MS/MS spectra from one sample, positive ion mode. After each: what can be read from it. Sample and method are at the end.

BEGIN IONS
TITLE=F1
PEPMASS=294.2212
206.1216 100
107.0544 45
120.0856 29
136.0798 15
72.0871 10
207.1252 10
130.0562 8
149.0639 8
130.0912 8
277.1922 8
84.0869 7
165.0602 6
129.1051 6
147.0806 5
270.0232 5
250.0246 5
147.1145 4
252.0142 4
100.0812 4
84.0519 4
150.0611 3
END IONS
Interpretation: Ion formula probably C16H28N3O2+. Much of the strong signal is not assigned to this ion. Observed at 0.9 min.

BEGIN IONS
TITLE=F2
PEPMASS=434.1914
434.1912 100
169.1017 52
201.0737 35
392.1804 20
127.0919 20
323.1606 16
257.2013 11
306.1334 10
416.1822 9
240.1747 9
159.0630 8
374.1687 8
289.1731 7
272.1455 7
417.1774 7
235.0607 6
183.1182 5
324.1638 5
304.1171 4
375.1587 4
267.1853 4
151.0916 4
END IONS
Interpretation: Likely formula C17H31N5O4S2 ([M+H]+, ion C17H32N5O4S2+). This scan alone may not settle the call. Confidence 0.78. Observed at 0.9 min.
Peaks: 434.1912 precursor; 416.1822 C17H30N5O3S2+ (H2O lost); 392.1804 C15H30N5O3S2+ (C2H2O lost); 374.1687 C15H28N5O2S2+ (C2H4O2 lost); 323.1606 C12H27N4O2S2+; 306.1334 C12H24N3O2S2+; 304.1171 C12H22N3O2S2+; 289.1731 C12H25N4O2S+; 272.1455 C12H22N3O2S+; 201.0737 C13H13S+; 183.1182 C14H15+; 169.1017 C13H13+; 151.0916 C5H15N2OS+

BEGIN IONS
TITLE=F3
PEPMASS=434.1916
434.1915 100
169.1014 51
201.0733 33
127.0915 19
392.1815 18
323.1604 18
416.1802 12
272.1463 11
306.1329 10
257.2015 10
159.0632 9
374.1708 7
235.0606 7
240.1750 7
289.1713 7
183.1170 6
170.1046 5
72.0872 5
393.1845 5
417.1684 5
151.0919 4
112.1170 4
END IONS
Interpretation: Likely formula C17H31N5O4S2 ([M+H]+, ion C17H32N5O4S2+). This scan alone may not settle the call. Confidence 0.79. Observed at 0.9 min.
Peaks: 434.1915 precursor; 417.1684 C17H29N4O4S2+ (NH3 lost); 416.1802 C17H30N5O3S2+ (H2O lost); 392.1815 C15H30N5O3S2+ (C2H2O lost); 374.1708 C15H28N5O2S2+ (C2H4O2 lost); 323.1604 C12H27N4O2S2+; 306.1329 C12H24N3O2S2+; 289.1713 C12H25N4O2S+; 201.0733 C13H13S+; 183.1170 C14H15+; 169.1014 C13H13+; 151.0919 C5H15N2OS+

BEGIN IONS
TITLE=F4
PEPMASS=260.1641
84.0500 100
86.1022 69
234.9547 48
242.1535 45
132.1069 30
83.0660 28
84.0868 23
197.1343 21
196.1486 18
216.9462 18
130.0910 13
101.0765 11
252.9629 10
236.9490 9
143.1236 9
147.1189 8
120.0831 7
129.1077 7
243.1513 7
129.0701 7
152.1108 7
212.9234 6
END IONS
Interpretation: Ion formula probably C11H22N3O4+. This scan alone may not settle the call. Much of the strong signal is not assigned to this ion. Observed at 1.0 min.

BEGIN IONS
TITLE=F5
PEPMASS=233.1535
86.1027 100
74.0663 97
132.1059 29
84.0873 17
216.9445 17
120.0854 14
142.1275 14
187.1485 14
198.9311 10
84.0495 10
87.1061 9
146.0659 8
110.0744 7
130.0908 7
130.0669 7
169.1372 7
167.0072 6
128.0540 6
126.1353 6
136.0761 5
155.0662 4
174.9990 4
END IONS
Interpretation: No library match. No confident formula. Precursor loses CH2O2 to 187.1485. Observed at 1.1 min.

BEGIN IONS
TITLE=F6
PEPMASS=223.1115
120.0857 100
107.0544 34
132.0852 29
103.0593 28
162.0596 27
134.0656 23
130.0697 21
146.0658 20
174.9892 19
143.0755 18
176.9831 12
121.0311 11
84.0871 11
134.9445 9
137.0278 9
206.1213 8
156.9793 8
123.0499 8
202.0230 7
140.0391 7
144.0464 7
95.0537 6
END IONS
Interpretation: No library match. Ranked ion formulas (unconfirmed): C8H19N2O3S+, score 0.20. Observed at 1.2 min.

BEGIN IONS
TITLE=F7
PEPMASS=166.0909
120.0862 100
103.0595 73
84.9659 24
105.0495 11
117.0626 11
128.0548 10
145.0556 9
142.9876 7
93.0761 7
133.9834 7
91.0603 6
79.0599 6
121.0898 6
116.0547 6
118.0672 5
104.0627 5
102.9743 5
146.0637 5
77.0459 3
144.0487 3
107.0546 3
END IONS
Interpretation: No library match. Ranked ion formulas (unconfirmed): C6H16NO2S+, score 0.55. Top candidate: [M+H]+ of C6H15NO2S. If C6H16NO2S+: assigned ions: 120.0862 C5H14NS+, 116.0547 C5H10NS+, 103.0595 C5H11S+. Precursor loses CH2O2 to 120.0862. Observed at 1.3 min.

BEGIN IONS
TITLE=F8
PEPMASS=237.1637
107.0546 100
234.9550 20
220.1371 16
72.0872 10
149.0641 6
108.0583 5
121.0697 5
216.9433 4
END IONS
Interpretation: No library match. Ranked ion formulas (unconfirmed): C10H25N2O2S+, score 0.63. Top candidate: [M+H]+ of C10H24N2O2S. If C10H25N2O2S+: peaks explained: 220.1371 C10H22NO2S+, 149.0641 C6H13O2S+, 121.0697 C5H13OS+, 107.0546 C4H11OS+. Precursor loses NH3 to 220.1371. Observed at 1.5 min.

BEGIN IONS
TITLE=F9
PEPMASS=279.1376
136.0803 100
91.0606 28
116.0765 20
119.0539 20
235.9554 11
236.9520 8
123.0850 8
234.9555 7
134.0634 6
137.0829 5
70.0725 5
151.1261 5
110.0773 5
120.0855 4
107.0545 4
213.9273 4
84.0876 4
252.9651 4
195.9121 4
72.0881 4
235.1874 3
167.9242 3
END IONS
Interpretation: Ion formula probably C14H19N2O4+. This scan alone may not settle the call. Much of the strong signal is not assigned to this ion. Observed at 1.5 min.

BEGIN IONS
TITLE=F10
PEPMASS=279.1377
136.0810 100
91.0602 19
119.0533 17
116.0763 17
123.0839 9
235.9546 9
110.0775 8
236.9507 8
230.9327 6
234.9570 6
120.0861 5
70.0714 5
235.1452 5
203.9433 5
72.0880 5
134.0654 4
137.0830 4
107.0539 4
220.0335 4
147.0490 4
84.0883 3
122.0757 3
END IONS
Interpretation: Ion formula probably C14H19N2O4+. This scan alone may not settle the call. Much of the strong signal is not assigned to this ion. Observed at 1.5 min.

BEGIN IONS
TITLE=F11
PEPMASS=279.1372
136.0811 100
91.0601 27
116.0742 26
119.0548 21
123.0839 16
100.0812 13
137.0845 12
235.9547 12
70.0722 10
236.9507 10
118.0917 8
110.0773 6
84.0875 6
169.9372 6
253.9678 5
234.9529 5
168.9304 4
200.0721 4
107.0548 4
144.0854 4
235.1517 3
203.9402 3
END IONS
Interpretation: Ion formula probably C14H19N2O4+. This scan alone may not settle the call. Much of the strong signal is not assigned to this ion. Observed at 1.6 min.

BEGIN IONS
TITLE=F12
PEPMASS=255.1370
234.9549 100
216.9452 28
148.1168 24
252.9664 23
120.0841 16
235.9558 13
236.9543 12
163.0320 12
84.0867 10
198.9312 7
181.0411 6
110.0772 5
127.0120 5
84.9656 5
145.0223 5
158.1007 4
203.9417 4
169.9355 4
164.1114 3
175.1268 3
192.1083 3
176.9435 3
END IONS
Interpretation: Likely inorganic or metal-containing ion. This scan alone may not settle the call. Confidence 0.58. Observed at 1.6 min.

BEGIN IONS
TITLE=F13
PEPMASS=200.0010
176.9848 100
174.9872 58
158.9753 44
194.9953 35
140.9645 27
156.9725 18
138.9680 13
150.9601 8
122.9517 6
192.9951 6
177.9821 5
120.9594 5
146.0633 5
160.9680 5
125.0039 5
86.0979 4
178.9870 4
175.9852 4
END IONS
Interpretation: Likely inorganic or metal-containing ion. Confidence 0.80. Observed at 1.8 min.

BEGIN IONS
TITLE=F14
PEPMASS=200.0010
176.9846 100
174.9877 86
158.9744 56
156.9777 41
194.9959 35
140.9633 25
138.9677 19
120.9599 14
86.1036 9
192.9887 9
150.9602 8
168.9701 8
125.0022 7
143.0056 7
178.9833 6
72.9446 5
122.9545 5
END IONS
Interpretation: Likely inorganic or metal-containing ion. Confidence 0.80. Observed at 1.9 min.

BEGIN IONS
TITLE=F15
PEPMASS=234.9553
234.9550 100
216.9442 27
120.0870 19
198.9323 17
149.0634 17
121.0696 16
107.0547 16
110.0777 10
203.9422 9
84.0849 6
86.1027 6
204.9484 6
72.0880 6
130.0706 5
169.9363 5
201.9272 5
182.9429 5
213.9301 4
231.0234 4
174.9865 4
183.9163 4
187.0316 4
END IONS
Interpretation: Likely inorganic or metal-containing ion. Confidence 0.80. Observed at 1.9 min.

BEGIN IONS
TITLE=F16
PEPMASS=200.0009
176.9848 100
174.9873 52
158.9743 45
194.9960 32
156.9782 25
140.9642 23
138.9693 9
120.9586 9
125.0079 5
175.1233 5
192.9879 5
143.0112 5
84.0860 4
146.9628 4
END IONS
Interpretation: Likely inorganic or metal-containing ion. Confidence 0.80. Observed at 1.9 min.

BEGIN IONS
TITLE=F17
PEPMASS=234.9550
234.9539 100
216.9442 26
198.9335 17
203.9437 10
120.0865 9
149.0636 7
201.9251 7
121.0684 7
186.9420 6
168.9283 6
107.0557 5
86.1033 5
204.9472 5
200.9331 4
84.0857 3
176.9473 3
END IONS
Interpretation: Likely inorganic or metal-containing ion. Confidence 0.80. Observed at 2.0 min.

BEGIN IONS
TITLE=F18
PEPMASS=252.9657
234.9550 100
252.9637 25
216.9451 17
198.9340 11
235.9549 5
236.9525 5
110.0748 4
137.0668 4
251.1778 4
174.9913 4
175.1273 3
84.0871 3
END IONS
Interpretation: Likely inorganic or metal-containing ion. Confidence 0.80. Observed at 2.0 min.

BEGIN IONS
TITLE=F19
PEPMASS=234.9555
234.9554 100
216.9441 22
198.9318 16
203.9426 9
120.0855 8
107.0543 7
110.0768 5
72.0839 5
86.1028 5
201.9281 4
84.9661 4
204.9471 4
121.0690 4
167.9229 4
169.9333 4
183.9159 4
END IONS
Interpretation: Likely inorganic or metal-containing ion. Confidence 0.80. Observed at 2.0 min.

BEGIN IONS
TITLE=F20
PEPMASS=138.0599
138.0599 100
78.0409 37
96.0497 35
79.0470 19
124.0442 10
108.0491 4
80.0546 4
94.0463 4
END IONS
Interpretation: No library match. No confident formula. Precursor loses CH2O to 108.0491, C2H2O to 96.0497. Observed at 2.1 min.

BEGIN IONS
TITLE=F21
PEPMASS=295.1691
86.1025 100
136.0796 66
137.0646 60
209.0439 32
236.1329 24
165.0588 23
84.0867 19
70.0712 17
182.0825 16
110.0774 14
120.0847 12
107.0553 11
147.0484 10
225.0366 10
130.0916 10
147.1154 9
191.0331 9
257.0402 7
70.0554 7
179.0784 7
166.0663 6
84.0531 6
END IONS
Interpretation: Ion formula probably C15H23N2O4+. This scan alone may not settle the call. Much of the strong signal is not assigned to this ion. Observed at 2.3 min.

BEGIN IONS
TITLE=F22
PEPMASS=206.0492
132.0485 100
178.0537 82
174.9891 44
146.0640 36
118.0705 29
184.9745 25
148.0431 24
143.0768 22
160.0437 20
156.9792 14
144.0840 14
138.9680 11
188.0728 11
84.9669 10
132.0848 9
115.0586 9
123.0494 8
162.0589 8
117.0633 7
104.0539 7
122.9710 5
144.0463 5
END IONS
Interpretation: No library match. No confident formula. Precursor loses CO to 178.0537, CH2O2 to 160.0437, C2H2O3 to 132.0485. Observed at 2.3 min.

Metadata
Organism: Mus musculus
Acquired on: impact
Extract: 50% methanol
Health: healthy
Method: LC-MS C18 positive ESI, maXis Impact
Material: feces
Treatment: uninfected control
Latitude and longitude as deposited: 32.84 N, 117.26 W
Time: day 14 post-infection
Infection phase: post
